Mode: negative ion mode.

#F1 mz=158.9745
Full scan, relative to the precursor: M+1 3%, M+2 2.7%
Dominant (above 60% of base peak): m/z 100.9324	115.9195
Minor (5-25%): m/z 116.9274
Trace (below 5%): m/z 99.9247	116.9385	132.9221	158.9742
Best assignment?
Reads as inorganic or metal-containing ion. Confidence 0.80. Retention 748 s. Collision energy 30.

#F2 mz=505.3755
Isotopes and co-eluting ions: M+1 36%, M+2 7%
Dominant (above 60% of base peak): m/z 445.3541 [C25H49O6- (C2H4O2 lost)]
Minor (5-25%): m/z 331.2682
Trace (below 5%): m/z 87.0074	343.1057
What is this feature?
Ion formula C27H53O8-; adduct and structure open. This scan alone may not settle the call. Confidence 0.94. Retention 743 s. Collision energy 30.

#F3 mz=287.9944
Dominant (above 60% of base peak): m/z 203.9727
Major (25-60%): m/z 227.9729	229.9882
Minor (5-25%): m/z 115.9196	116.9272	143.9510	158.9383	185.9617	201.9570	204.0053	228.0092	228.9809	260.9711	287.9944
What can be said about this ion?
Reads as inorganic or metal-containing ion. Confidence 0.80. The spectrum may be mixed. Retention 744 s. Collision energy 30.

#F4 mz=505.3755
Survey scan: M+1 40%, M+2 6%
Dominant (above 60% of base peak): m/z 445.3543 [C25H49O6- (C2H4O2 lost)]
Minor (5-25%): m/z 218.0499	331.2682
Trace (below 5%): m/z 339.1843	355.3958
Which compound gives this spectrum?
Best ion formula, uncertain: C27H53O8-. Confidence 0.73. Retention 751 s. Collision energy 30.

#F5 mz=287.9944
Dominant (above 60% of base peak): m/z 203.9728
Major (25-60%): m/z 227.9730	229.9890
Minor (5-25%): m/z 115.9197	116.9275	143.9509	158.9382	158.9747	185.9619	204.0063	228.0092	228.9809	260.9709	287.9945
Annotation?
Reads as inorganic or metal-containing ion. Confidence 0.80. The spectrum may be mixed. Retention 749 s. Collision energy 30.

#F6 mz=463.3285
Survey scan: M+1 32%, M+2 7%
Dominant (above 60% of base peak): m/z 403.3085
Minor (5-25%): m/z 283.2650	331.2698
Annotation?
Ion formula C24H47O8-; adduct and structure open. This scan alone may not settle the call. Retention 746 s. Collision energy 30.

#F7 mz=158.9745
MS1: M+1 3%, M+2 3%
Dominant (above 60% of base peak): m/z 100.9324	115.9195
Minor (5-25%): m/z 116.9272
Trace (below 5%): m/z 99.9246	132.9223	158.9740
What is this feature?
Reads as inorganic or metal-containing ion. Confidence 0.80. Retention 741 s. Collision energy 30.

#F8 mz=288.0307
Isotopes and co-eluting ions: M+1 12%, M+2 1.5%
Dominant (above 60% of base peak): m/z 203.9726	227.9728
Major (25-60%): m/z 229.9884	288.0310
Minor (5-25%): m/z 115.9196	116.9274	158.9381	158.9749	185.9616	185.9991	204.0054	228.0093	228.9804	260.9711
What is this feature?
Reads as inorganic or metal-containing ion. Confidence 0.80. Retention 744 s. Collision energy 30.

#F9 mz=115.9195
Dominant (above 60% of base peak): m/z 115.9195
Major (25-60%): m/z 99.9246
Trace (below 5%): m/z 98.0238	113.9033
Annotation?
Reads as inorganic or metal-containing ion. This scan alone may not settle the call. Confidence 0.78. Retention 739 s. Collision energy 30.

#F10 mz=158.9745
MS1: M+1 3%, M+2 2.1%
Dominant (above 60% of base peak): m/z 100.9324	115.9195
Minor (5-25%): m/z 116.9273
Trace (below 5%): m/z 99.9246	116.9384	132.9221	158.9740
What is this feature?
Reads as inorganic or metal-containing ion. Confidence 0.80. Retention 745 s. Collision energy 30.

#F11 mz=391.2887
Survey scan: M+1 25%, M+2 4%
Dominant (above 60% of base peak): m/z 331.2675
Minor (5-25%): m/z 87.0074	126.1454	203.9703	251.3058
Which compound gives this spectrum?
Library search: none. Tentative formulas, best first: C21H43O4S- (45% of fragment height). Neutral losses: C2H4O2 to 331.2675. Retention 746 s. Collision energy 30.

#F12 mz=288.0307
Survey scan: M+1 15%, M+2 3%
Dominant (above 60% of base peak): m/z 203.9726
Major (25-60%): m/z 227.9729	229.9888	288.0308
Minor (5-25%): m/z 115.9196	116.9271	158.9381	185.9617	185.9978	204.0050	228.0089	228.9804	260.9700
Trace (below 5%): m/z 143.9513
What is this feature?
Reads as inorganic or metal-containing ion. Confidence 0.80. Retention 747 s. Collision energy 30.

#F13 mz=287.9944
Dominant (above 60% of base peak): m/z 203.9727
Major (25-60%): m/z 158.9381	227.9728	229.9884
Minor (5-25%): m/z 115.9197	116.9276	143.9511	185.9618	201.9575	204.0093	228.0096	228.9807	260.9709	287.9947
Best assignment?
Reads as inorganic or metal-containing ion. Confidence 0.80. The spectrum may be mixed. Retention 741 s. Collision energy 30.

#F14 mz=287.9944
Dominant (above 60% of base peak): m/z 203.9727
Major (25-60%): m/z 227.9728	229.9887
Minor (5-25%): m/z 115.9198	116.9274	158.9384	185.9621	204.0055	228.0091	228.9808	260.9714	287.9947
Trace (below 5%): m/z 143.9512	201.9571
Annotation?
Reads as inorganic or metal-containing ion. Confidence 0.80. The spectrum may be mixed. Retention 738 s. Collision energy 30.

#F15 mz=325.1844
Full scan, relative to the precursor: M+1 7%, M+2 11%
Dominant (above 60% of base peak): m/z 325.1845 [precursor]
Trace (below 5%): m/z 106.0179	183.0119 [C8H7O3S-]	203.0534
What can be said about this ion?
Likely formula C18H30O3S ([M-H]-, ion C18H29O3S-). Class: Benzene and substituted derivatives. This scan alone may not settle the call. Confidence 0.93. Retention 749 s. Collision energy 30.
Candidates for C18H30O3S [M-H]-, with the chance of each: 4-dodecan-3-ylbenzenesulfonic acid, CCCCCCCCCC(CC)c1ccc(S(=O)(=O)O)cc1: 16%; 4-dodecan-6-ylbenzenesulfonic acid, CCCCCCC(CCCCC)c1ccc(S(=O)(=O)O)cc1: 11%; 4-dodecan-2-ylbenzenesulfonic acid, CCCCCCCCCCC(C)c1ccc(S(=O)(=O)O)cc1: 6%; Dodecylbenzenesulfonic acid, CCCCCCCCCCCCc1ccc(S(=O)(=O)O)cc1: 5%; not listed: 62%

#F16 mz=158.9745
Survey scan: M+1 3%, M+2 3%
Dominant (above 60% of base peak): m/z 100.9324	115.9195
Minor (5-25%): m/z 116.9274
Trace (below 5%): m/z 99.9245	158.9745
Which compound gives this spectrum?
Reads as inorganic or metal-containing ion. Confidence 0.80. Retention 750 s. Collision energy 30.

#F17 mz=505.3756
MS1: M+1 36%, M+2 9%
Dominant (above 60% of base peak): m/z 445.3542 [C25H49O6- (C2H4O2 lost)]
Minor (5-25%): m/z 218.0317	331.2671
Trace (below 5%): m/z 81.1147
What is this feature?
Best ion formula, uncertain: C27H53O8-. Confidence 0.75. Retention 740 s. Collision energy 30.

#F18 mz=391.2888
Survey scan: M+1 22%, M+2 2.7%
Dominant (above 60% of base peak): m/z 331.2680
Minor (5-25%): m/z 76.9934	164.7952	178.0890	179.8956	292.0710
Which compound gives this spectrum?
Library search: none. Tentative formulas, best first: C21H43O4S- (36% of fragment height). Neutral losses: C2H4O2 to 331.2680. Retention 742 s. Collision energy 30.

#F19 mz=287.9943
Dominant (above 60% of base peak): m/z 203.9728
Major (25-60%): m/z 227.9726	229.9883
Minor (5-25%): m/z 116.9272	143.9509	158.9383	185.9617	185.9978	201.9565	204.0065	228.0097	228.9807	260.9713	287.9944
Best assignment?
Reads as inorganic or metal-containing ion. Confidence 0.80. The spectrum may be mixed. Retention 747 s. Collision energy 30.

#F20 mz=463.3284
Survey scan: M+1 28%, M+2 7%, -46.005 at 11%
Dominant (above 60% of base peak): m/z 403.3060 [C22H43O6- (C2H4O2 lost)]
Minor (5-25%): m/z 97.0648	131.0534	165.1573	269.1068	270.2661	283.2651 [C18H35O2-]	331.2680
Annotation?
Ion formula C24H47O8-; adduct and structure open. This scan alone may not settle the call. Confidence 0.91. Retention 743 s. Collision energy 30.

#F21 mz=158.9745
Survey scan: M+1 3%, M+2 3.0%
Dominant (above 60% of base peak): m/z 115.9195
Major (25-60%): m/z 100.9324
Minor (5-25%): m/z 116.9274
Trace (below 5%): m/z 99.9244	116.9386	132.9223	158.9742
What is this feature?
Reads as inorganic or metal-containing ion. Confidence 0.80. Retention 743 s. Collision energy 30.

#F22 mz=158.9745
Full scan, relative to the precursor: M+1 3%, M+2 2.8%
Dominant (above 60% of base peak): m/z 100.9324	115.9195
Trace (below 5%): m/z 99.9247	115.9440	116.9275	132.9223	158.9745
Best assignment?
Reads as inorganic or metal-containing ion. Confidence 0.80. Retention 739 s. Collision energy 30.

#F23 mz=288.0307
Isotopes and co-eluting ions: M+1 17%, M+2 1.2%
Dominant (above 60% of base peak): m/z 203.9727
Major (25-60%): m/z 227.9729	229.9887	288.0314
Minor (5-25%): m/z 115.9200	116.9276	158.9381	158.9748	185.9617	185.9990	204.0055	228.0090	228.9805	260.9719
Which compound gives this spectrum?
Reads as inorganic or metal-containing ion. Confidence 0.80. Retention 741 s. Collision energy 30.

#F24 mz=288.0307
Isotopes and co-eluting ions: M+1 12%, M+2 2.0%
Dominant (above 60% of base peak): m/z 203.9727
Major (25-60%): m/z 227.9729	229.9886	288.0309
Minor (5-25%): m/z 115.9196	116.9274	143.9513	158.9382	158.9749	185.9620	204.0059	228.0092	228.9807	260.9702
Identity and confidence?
Reads as inorganic or metal-containing ion. Confidence 0.80. Retention 738 s. Collision energy 30.

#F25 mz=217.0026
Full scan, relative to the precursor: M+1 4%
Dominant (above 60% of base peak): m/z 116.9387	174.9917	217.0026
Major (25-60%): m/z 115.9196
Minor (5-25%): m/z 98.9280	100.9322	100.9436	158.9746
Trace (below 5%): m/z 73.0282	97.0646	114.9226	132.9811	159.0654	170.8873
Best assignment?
Reads as inorganic or metal-containing ion. Confidence 0.80. Retention 739 s. Collision energy 30.

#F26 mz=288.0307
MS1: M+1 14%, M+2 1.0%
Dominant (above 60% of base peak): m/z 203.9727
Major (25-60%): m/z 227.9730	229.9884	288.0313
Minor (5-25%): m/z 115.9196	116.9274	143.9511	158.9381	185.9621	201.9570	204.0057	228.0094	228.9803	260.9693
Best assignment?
Reads as inorganic or metal-containing ion. Confidence 0.80. Retention 749 s. Collision energy 30.

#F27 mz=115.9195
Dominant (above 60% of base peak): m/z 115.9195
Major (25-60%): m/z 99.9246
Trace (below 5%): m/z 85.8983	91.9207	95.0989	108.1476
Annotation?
Reads as inorganic or metal-containing ion. Confidence 0.65. Retention 741 s. Collision energy 30.

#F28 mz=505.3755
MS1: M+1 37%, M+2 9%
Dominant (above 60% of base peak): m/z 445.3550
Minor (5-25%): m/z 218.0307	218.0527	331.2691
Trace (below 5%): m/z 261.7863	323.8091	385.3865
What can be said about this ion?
Ion formula C27H53O8-; adduct and structure open. This scan alone may not settle the call. Retention 745 s. Collision energy 30.

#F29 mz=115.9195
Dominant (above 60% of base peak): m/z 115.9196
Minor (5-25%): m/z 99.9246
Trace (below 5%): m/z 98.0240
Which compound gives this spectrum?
Reads as inorganic or metal-containing ion. Confidence 0.80. Retention 747 s. Collision energy 30.

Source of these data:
Organism or sample type: Homo sapiens
Acquired on: Thermo Q Exactive HF hybrid Orbitrap
Study design: Human iPSC-derived cardiomyocytes with HADHA mutation or knockout were compared with wild type after fatty acid supplementation. Untargeted lipidomics was used to study fatty acid oxidation defects and cardiolipin remodeling.
Preparation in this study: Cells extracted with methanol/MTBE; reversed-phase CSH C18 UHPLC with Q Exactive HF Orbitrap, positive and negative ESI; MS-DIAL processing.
Treatment: fatty acid supplementation
Genotype: HADHA mutant
Time: 6 days
Material: iPSC-derived cardiomyocytes
Mass range: lowmz
Method: reversed phase C18, negative mode
Study: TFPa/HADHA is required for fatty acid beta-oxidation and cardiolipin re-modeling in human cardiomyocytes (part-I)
